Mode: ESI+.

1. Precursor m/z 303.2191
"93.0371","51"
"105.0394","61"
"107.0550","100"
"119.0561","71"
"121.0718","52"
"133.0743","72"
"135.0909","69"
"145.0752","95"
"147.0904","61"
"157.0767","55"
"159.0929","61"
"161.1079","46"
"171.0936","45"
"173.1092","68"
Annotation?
By mass alone: 161.1079 C10H13N2+. RT = 190 s

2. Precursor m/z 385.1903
"159.0903","1"
"188.8952","1"
"197.0711","1" = C12H9N2O+ (loss of C13H16O)
"245.0638","1"
"341.1989","2"
"357.1952","1" = C24H25N2O+ (loss of CO)
"367.1800","4" = C25H23N2O+ (loss of H2O)
"368.1816","1"
"383.1736","1"
"385.1900","100" = C25H25N2O2+ (precursor)
What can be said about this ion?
Ion formula probably C25H25N2O2+. This scan alone may not settle the call. (p = 0.62). RT = 191 s.
Chance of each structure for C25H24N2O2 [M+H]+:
  6-[4-(acridin-9-ylamino)phenyl]hexanoic acid, O=C(O)CCCCCc1ccc(Nc2c3ccccc3nc3ccccc23)cc1: 0.14
  something else: 0.86

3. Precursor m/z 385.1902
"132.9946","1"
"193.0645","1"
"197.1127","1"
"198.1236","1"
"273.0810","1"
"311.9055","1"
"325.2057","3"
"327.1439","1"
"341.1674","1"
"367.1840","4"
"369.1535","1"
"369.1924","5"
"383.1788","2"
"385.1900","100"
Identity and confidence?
Ion formula probably C25H25N2O2+. This scan alone may not settle the call. RT = 193 s

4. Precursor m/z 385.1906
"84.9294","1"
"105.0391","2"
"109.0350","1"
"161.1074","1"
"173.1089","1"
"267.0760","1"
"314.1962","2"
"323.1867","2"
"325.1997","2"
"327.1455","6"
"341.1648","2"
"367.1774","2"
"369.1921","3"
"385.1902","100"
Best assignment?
Ion formula probably C25H25N2O2+. This scan alone may not settle the call. RT = 195 s

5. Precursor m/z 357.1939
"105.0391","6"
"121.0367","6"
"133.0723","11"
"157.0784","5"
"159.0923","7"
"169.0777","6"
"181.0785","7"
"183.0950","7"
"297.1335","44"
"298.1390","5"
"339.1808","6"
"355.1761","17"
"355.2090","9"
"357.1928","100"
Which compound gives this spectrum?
Ranked ion formulas (unconfirmed): C19H25N4O3+, score 0.26. By mass alone: 159.0923 C10H11N2+. Commonly read as 159.0923 (tryptophan immonium), though other structures fit. RT = 197 s

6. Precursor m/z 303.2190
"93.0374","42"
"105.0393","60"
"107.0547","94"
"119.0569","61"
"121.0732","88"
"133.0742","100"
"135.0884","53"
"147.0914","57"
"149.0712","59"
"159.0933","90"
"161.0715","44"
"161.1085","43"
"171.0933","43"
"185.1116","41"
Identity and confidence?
By mass alone: 147.0914 C9H11N2+. RT = 197 s

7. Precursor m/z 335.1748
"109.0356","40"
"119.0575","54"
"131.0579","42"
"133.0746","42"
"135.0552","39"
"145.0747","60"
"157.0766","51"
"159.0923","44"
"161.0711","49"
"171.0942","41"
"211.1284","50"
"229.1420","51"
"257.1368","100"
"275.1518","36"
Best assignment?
By mass alone: 159.0923 C10H11N2+, 157.0766 C10H9N2+. Commonly read as 159.0923 (tryptophan immonium), though other structures fit. RT = 200 s

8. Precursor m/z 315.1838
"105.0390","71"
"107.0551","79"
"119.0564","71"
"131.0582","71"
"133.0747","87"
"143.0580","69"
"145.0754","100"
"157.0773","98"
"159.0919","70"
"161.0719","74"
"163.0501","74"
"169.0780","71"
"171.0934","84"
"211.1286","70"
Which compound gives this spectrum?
By mass alone: 159.0919 C10H11N2+. Commonly read as 159.0919 (tryptophan immonium), though other structures fit. RT = 201 s

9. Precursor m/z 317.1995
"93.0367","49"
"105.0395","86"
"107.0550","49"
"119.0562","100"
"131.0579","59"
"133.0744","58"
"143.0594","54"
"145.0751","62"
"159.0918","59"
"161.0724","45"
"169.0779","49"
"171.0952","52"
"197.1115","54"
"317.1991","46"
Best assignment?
By mass alone: 159.0918 C10H11N2+. Commonly read as 159.0918 (tryptophan immonium), though other structures fit. RT = 201 s

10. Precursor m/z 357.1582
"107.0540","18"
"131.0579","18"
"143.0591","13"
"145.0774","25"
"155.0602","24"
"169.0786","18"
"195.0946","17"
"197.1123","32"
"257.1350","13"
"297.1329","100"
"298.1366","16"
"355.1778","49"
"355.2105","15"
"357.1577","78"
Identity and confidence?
Not annotated. RT = 202 s

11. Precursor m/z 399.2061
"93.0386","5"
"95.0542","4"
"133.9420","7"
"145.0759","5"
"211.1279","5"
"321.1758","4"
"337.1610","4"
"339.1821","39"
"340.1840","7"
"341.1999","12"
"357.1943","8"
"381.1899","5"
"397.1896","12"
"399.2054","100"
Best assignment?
Neutral losses: C2H2O to 357.1943. By mass alone: 145.0759 C9H9N2+. RT = 203 s

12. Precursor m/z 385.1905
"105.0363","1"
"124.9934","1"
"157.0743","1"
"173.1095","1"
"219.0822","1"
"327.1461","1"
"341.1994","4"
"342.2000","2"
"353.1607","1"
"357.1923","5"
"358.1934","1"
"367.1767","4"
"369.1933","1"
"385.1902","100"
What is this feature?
Ion formula probably C25H25N2O2+. This scan alone may not settle the call. RT = 205 s

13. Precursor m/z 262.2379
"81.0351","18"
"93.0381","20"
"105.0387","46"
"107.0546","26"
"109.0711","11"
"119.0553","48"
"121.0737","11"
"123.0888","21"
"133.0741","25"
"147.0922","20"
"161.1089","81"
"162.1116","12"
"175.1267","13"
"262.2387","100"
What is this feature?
Unknown. RT = 205 s

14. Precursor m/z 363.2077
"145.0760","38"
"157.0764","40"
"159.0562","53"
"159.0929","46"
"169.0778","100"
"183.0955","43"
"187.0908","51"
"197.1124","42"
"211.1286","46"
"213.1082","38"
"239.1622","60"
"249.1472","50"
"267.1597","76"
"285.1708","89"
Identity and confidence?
By mass alone: 157.0764 C10H9N2+, 145.0760 C9H9N2+. RT = 205 s

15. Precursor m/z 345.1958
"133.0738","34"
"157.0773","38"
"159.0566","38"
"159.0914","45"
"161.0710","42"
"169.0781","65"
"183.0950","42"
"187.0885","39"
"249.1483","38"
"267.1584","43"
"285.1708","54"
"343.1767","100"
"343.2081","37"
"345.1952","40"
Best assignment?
By mass alone: 159.0914 C10H11N2+. Commonly read as 159.0914 (tryptophan immonium), though other structures fit. RT = 206 s

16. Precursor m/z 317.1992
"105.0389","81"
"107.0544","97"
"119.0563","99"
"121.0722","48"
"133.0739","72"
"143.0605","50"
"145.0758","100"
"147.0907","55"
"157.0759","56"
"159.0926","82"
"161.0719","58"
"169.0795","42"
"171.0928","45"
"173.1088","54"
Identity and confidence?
By mass alone: 157.0759 C10H9N2+, 145.0758 C9H9N2+, 143.0605 C9H7N2+. RT = 207 s

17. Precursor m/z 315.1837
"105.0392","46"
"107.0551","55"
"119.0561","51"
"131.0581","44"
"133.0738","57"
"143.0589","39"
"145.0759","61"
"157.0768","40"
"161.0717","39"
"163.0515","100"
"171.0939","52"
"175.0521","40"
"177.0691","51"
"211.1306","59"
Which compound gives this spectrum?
By mass alone: 145.0759 C9H9N2+. RT = 210 s

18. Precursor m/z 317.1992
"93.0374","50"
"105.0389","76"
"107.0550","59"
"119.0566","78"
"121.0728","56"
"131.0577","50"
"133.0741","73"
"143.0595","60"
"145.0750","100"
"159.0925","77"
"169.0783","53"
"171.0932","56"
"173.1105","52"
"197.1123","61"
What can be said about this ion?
No confident match or formula. RT = 213 s

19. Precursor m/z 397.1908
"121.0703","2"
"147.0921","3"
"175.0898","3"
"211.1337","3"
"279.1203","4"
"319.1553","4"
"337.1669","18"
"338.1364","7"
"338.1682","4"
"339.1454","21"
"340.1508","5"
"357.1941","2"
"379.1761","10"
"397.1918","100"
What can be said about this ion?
By mass alone: 147.0921 C9H11N2+. RT = 215 s

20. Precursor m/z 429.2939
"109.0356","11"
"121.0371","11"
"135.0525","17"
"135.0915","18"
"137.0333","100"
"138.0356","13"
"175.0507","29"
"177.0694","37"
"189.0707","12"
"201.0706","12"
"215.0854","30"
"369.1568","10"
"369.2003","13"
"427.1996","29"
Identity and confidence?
By mass alone: 135.0915 C8H11N2+. RT = 219 s

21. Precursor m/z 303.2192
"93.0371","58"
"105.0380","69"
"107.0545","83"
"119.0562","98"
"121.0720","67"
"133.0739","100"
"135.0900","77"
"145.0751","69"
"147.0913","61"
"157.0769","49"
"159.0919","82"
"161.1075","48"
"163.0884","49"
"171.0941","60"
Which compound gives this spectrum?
By mass alone: 161.1075 C10H13N2+, 159.0919 C10H11N2+, 147.0913 C9H11N2+. Commonly read as 159.0919 (tryptophan immonium), though other structures fit. RT = 221 s

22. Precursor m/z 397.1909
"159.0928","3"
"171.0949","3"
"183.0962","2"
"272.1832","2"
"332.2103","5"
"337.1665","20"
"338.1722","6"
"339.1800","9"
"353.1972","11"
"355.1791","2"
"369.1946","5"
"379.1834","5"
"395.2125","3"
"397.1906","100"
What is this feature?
Neutral losses: CO to 369.1946, C2H2O to 355.1791. RT = 223 s

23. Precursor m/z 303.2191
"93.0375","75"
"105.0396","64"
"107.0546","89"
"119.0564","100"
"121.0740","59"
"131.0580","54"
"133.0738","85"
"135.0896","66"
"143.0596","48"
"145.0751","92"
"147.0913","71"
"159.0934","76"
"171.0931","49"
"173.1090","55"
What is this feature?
By mass alone: 147.0913 C9H11N2+. RT = 223 s

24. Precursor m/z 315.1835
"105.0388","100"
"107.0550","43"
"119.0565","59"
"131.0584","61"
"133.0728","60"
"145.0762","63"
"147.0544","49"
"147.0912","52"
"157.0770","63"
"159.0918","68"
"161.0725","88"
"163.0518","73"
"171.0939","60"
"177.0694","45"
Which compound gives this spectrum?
By mass alone: 159.0918 C10H11N2+, 147.0912 C9H11N2+, 145.0762 C9H9N2+. Commonly read as 159.0918 (tryptophan immonium), though other structures fit. RT = 225 s

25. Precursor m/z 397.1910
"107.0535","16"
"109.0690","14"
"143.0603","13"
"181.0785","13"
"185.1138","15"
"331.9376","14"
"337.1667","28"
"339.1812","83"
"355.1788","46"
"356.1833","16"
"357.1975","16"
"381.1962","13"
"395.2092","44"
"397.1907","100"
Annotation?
Neutral losses: C2H2O to 355.1788. By mass alone: 143.0603 C9H7N2+. RT = 225 s

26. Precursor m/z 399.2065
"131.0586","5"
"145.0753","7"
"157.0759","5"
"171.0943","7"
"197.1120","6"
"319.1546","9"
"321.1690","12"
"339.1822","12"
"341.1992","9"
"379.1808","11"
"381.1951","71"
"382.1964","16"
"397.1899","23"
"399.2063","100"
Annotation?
Neutral losses: H2O to 381.1951. By mass alone: 157.0759 C10H9N2+. RT = 228 s

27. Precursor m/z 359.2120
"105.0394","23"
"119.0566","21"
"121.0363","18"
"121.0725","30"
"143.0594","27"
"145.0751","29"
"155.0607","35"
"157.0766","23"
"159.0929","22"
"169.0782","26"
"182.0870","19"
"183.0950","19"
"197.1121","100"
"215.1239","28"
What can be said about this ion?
By mass alone: 157.0766 C10H9N2+, 155.0607 C10H7N2+. RT = 229 s

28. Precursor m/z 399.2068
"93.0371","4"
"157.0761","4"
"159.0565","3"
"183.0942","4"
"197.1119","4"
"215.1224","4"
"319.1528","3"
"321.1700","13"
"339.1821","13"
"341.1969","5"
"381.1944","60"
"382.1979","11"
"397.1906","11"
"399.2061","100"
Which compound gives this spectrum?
Neutral losses: H2O to 381.1944. By mass alone: 157.0761 C10H9N2+. RT = 229 s

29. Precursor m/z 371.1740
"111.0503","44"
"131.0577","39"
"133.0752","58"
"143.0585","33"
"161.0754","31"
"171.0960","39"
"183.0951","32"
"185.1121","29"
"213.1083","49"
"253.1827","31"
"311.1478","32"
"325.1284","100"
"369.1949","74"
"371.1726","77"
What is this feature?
Not annotated. RT = 230 s

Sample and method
Organism or sample type: Sarcophyton glaucum
Mass spectrometer: maXis
Study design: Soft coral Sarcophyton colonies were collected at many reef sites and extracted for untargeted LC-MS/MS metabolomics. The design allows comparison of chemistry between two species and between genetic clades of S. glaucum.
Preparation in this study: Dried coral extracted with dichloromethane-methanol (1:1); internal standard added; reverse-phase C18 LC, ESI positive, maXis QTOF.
Extract: dichloromethane-methanol (1:1)
Latitude and longitude as deposited: 7.27 N, 134.53 E
Material: soft coral tissue, dried
Genotype: clade F
Method: C18 reverse phase, ESI positive, maXis
Dataset: Sarcophyton coral samples from Palau
Tags: coral
